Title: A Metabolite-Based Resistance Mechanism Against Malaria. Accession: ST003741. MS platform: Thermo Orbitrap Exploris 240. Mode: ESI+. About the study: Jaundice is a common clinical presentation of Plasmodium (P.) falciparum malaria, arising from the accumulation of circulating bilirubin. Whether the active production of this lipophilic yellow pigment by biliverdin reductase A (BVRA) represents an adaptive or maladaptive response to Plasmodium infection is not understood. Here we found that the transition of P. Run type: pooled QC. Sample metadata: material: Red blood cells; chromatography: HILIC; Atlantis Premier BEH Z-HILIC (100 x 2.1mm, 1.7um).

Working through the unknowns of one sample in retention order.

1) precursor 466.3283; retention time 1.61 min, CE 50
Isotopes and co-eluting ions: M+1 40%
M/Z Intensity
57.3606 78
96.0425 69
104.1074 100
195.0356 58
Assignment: Tentative composition C23H49NO6P+. This scan alone may not settle the call.

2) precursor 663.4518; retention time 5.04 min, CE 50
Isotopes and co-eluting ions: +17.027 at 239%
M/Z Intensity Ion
251.0475 15 C12H12O4P+
304.3544 10
327.0779 81 C18H16O4P+
383.1410 39 C22H24O4P+
390.3336 10
439.2034 38 C26H32O4P+
495.2654 100 C30H40O4P+
551.3286 42 C34H48O4P+
Assignment: Likely Tris(2,4-di-tert-butylphenyl)phosphate, CC(C)(C)c1ccc(OP(=O)(Oc2ccc(C(C)(C)C)cc2C(C)(C)C)Oc2ccc(C(C)(C)C)cc2C(C)(C)C)c(C(C)(C)C)c1 or a close isomer (C42H63O4P, [M+H]+). Class: Organic phosphoric acids and derivatives.
Structure candidates for C42H63O4P [M+H]+, most likely first: Tris(2,4-di-tert-butylphenyl)phosphate, CC(C)(C)c1ccc(OP(=O)(Oc2ccc(C(C)(C)C)cc2C(C)(C)C)Oc2ccc(C(C)(C)C)cc2C(C)(C)C)c(C(C)(C)C)c1: 30%; tris(3,5-ditert-butylphenyl) phosphate, CC(C)(C)c1cc(OP(=O)(Oc2cc(C(C)(C)C)cc(C(C)(C)C)c2)Oc2cc(C(C)(C)C)cc(C(C)(C)C)c2)cc(C(C)(C)C)c1: 5%; tris[2-(2,4,4-trimethylpentan-2-yl)phenyl] phosphate, CC(C)(C)CC(C)(C)c1ccccc1OP(=O)(Oc1ccccc1C(C)(C)CC(C)(C)C)Oc1ccccc1C(C)(C)CC(C)(C)C: 5%; none of these: 60%

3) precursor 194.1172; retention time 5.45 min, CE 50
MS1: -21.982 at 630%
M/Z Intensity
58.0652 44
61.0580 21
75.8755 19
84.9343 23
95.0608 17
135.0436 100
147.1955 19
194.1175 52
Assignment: Losses from the precursor: C3H9N to 135.0436. Fragments with one fitting formula: 58.0652 C3H8N+. No confident formula. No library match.

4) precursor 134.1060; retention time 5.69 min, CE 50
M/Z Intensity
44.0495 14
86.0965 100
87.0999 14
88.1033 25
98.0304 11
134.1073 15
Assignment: Fragments with one fitting formula: 86.0965 C5H12N+. Often a marker: 86.0965 (leucine or isoleucine immonium); isomers are possible. No confident formula. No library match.

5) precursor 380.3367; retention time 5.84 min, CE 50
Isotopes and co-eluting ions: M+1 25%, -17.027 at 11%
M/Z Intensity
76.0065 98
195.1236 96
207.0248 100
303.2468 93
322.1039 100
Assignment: Tentative composition C20H46NO5+. Much of the strong signal is not assigned to this ion.

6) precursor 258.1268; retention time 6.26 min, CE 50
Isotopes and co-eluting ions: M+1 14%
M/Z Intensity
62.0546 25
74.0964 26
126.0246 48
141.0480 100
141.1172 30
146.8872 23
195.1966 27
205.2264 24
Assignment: Fragments with one fitting formula: 74.0964 C4H12N+. Ranked ion formulas (unconfirmed): C11H20N3O2S+ (score 0.15, explains 46%). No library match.

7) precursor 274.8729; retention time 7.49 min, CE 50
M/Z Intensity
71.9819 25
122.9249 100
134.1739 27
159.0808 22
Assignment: Reads as inorganic or metal-containing ion.

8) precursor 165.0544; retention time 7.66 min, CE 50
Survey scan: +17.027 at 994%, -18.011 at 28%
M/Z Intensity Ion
49.2325 30
55.6525 30
95.0489 42 C6H7O+ (loss of C3H2O2)
123.0334 34
123.0445 100 C7H7O2+ (loss of C2H2O)
Assignment: Composition C9H9O3+; not identified further.

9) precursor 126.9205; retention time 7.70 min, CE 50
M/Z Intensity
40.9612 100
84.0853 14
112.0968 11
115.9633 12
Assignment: Reads as inorganic or metal-containing ion.

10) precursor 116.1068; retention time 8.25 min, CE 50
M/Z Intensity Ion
46.0273 4
49.9179 4
70.0650 100 C4H8N+ (loss of C2H6O)
72.0809 16 C4H10N+ (loss of C2H4O)
73.0843 6
98.0961 4
Assignment: Composition C6H14NO+; not identified further. This scan alone may not settle the call. The spectrum may be mixed.

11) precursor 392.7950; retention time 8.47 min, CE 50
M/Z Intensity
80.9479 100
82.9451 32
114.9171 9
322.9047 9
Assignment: Reads as inorganic or metal-containing ion.

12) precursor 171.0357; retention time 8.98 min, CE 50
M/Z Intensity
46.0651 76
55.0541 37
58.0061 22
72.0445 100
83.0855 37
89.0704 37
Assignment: Fragments with one fitting formula: 46.0651 C2H8N+. No confident formula. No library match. The spectrum may be mixed.

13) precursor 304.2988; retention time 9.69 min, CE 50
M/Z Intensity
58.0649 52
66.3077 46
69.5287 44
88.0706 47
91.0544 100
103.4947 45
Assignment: Tentatively Benzododecinium, CCCCCCCCCCCC[N+](C)(C)Cc1ccccc1 or a related isomer (C21H38N, [M]+). Much of the strong signal is not assigned to this ion.

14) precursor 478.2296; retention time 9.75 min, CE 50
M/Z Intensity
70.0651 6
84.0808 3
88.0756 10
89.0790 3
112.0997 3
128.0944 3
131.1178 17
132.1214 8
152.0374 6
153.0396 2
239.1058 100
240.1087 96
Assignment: Fragments with one fitting formula: 131.1178 C6H15N2O+, 88.0756 C4H10NO+, 70.0651 C4H8N+. No confident formula. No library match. The spectrum may be mixed.

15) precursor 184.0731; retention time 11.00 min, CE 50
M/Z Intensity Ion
42.9284 27
58.0651 30 C3H8N+
72.0808 100 C4H10N+
81.9873 24
86.0964 71 C5H12N+ (loss of H3PO4)
98.0970 35
113.1075 59
184.0754 30 C5H15NO4P+ precursor
Assignment: Tentative composition C5H15NO4P+. Class: Organic phosphoric acids and derivatives. The spectrum may be mixed.
